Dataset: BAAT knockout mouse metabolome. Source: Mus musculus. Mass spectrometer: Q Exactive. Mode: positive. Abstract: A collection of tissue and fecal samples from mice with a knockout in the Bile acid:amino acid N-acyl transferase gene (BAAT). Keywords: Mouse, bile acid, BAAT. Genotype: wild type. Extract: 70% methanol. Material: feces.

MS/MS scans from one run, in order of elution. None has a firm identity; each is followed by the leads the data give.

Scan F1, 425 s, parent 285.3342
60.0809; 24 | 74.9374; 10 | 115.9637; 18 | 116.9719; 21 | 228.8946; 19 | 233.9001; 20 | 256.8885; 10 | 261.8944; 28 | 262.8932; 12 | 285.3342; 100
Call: Ion formula C19H42N+; adduct and structure open. What was isolated is the M+1 isotope of that ion.

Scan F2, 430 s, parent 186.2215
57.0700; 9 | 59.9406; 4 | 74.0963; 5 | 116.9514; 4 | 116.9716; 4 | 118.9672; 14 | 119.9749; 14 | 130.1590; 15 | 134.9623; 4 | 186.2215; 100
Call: Ion formula C12H28N+; adduct and structure open.

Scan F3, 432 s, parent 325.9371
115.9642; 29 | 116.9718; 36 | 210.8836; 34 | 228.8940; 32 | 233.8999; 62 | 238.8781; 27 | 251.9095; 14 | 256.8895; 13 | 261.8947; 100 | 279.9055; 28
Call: Reads as inorganic or metal-containing ion.

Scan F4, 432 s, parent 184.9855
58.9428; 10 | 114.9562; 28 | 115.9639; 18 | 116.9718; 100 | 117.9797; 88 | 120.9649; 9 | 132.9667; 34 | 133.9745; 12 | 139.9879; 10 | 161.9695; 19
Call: Reads as inorganic or metal-containing ion.

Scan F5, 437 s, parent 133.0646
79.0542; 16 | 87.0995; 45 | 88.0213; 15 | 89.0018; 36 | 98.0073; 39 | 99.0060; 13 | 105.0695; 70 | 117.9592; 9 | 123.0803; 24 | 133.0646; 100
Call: Ion formula C9H9O+; adduct and structure open.

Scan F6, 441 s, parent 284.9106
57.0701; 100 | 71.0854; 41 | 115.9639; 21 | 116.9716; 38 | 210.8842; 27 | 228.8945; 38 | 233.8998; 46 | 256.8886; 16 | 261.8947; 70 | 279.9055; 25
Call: Reads as inorganic or metal-containing ion.

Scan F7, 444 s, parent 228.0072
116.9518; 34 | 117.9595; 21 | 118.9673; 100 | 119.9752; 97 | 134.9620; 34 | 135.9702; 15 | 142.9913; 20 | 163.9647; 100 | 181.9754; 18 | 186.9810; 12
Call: Reads as inorganic or metal-containing ion.

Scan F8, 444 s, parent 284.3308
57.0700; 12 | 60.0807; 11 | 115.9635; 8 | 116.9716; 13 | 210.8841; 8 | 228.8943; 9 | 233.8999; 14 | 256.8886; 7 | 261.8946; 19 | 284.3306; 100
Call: Ion formula probably C19H42N+.

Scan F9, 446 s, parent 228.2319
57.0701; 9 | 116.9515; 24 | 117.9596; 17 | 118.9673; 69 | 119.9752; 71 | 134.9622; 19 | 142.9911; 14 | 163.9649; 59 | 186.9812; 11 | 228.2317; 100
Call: Reads as inorganic or metal-containing ion.

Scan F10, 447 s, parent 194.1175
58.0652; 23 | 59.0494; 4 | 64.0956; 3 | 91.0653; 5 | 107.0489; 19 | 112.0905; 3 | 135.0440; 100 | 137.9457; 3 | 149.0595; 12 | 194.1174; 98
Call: [M]+ of C11H16NO2; best candidate, uncertain: (4-carboxyphenyl)methyl-trimethylazanium, C[N+](C)(C)Cc1ccc(C(=O)O)cc1.
Candidates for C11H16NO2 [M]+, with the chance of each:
- (4-carboxyphenyl)methyl-trimethylazanium, C[N+](C)(C)Cc1ccc(C(=O)O)cc1: 0.56
- (3-carboxyphenyl)methyl-trimethylazanium, C[N+](C)(C)Cc1cccc(C(=O)O)c1: 0.06
- something else: 0.38
Peaks:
- 58.0652: C3H8N+
- 107.0489: C7H7O+
- 135.0440: C8H7O2+
- 149.0595: C9H9O2+
- 194.1174: C11H16NO2+ precursor

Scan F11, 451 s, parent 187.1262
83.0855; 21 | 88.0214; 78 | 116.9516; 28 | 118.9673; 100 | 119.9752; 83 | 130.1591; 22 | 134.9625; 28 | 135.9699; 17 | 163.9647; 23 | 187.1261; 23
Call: Ion formula C9H19N2S+; adduct and structure open. A better scan would help confirm this. Some main peaks are unassigned, so the spectrum may be mixed.

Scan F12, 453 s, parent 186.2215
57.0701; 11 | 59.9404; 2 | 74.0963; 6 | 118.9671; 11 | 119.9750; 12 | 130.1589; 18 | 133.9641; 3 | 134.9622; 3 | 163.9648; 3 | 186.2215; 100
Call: Ion formula C12H28N+; adduct and structure open.

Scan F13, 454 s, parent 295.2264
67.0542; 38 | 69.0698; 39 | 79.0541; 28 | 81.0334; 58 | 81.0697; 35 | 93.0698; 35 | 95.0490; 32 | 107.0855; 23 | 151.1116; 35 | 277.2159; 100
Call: A weak lead: FA 18:3;O, C18H30O3, [M+H]+.
Peaks:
- 67.0542: C5H7+
- 69.0698: C5H9+
- 79.0541: C6H7+
- 81.0334: C5H5O+
- 81.0697: C6H9+
- 93.0698: C7H9+
- 95.0490: C6H7O+
- 107.0855: C8H11+
- 151.1116: C10H15O+
- 277.2159: C18H29O2+

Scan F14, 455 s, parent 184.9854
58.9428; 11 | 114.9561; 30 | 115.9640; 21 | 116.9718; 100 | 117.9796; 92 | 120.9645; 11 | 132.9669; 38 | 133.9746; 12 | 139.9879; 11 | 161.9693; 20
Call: Reads as inorganic or metal-containing ion.

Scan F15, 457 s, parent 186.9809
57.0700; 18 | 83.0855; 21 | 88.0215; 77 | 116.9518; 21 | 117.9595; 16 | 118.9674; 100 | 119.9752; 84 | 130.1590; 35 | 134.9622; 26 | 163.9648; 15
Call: Reads as inorganic or metal-containing ion.

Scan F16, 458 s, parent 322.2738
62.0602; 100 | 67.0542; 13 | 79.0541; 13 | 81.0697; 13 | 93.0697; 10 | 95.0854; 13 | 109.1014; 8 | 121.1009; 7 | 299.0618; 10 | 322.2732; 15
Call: A weak lead: NAE 18:3, C20H35NO2, [M+H]+.
Peaks:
- 62.0602: C2H8NO+
- 67.0542: C5H7+
- 79.0541: C6H7+
- 81.0697: C6H9+
- 93.0697: C7H9+
- 95.0854: C7H11+
- 109.1014: C8H13+
- 121.1009: C9H13+
- 322.2732: C20H36NO2+ precursor

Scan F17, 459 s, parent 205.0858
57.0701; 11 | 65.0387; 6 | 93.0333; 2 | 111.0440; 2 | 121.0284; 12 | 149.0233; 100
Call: Likely Monobutyl phthalate, CCCCOC(=O)c1ccccc1C(=O)O (C12H14O4, [M+H-H2O]+). Likely class: Benzene and substituted derivatives.
Candidates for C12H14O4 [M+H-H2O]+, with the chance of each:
- Monobutyl phthalate, CCCCOC(=O)c1ccccc1C(=O)O: 0.70
- something else: 0.30
Peaks:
- 57.0701: C4H9+ (piece *CCCC)
- 65.0387: C5H5+
- 121.0284: C7H5O2+ (piece *c1ccccc1C(=O)O)
- 149.0233: C8H5O3+ (piece *C(=O)c1ccccc1C(=O)O)

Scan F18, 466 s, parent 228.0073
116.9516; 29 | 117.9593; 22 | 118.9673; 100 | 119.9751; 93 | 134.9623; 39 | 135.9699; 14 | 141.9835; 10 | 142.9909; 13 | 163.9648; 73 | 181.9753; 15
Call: Reads as inorganic or metal-containing ion.

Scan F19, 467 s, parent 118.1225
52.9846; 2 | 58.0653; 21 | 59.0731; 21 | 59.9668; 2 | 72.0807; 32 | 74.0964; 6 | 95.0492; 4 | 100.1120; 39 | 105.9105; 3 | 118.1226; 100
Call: Likely N,N-Diethylethanolamine, CCN(CC)CCO (C6H15NO, [M+H]+). Likely class: Organonitrogen compounds.
Candidates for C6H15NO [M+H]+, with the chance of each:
- N,N-Diethylethanolamine, CCN(CC)CCO: 0.83
- something else: 0.17
Peaks:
- 58.0653: C3H8N+
- 72.0807: C4H10N+
- 74.0964: C4H12N+
- 100.1120: C6H14N+
- 118.1226: C6H16NO+ precursor

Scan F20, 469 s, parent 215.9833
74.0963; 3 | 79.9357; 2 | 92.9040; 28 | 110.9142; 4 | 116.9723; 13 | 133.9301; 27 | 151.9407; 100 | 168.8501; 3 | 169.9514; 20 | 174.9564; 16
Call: Reads as inorganic or metal-containing ion.

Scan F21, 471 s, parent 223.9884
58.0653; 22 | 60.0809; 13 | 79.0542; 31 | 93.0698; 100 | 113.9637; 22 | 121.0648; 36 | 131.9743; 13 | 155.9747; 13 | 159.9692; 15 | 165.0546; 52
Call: Reads as inorganic or metal-containing ion. A better scan would help confirm this.

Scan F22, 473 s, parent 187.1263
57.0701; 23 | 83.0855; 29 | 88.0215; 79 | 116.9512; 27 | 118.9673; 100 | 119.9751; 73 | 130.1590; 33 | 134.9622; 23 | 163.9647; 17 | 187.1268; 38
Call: Ion formula C9H19N2S+; adduct and structure open. A better scan would help confirm this.

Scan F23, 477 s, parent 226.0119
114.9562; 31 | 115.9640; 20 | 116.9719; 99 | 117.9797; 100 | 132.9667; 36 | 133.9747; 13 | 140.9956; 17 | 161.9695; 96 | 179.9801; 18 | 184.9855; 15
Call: Reads as inorganic or metal-containing ion.

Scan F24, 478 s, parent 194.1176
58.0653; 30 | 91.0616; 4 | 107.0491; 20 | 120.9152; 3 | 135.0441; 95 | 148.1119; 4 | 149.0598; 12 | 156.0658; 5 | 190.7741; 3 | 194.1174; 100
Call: [M]+ of C11H16NO2; best candidate, uncertain: (4-carboxyphenyl)methyl-trimethylazanium, C[N+](C)(C)Cc1ccc(C(=O)O)cc1.
Candidates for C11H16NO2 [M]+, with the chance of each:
- (4-carboxyphenyl)methyl-trimethylazanium, C[N+](C)(C)Cc1ccc(C(=O)O)cc1: 0.56
- (3-carboxyphenyl)methyl-trimethylazanium, C[N+](C)(C)Cc1cccc(C(=O)O)c1: 0.06
- something else: 0.38
Peaks:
- 58.0653: C3H8N+
- 107.0491: C7H7O+
- 135.0441: C8H7O2+
- 148.1119: C10H14N+
- 149.0598: C9H9O2+
- 194.1174: C11H16NO2+ precursor

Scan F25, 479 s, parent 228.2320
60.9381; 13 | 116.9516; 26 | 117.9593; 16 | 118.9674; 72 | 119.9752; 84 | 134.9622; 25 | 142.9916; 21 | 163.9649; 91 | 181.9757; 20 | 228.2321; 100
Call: Reads as inorganic or metal-containing ion.

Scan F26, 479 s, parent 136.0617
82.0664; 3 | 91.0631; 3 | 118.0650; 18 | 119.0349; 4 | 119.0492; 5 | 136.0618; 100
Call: Ion formula C5H6N5+; adduct and structure open.

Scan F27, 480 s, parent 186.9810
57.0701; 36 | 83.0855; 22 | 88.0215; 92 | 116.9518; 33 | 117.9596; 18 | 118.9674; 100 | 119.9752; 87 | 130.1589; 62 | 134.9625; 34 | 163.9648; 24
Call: Reads as inorganic or metal-containing ion.

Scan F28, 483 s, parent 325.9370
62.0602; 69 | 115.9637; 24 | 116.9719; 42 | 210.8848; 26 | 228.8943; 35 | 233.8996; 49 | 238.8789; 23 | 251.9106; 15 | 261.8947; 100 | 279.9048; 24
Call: Reads as inorganic or metal-containing ion.

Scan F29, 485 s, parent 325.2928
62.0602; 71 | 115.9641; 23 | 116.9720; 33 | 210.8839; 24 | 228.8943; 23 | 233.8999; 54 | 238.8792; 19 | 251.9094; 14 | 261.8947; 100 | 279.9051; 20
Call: Ion formula C20H38NO2+; adduct and structure open. What was isolated is the M+1 isotope of that ion.

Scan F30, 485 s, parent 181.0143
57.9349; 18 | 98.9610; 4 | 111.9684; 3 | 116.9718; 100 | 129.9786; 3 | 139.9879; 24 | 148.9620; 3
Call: Reads as inorganic or metal-containing ion.
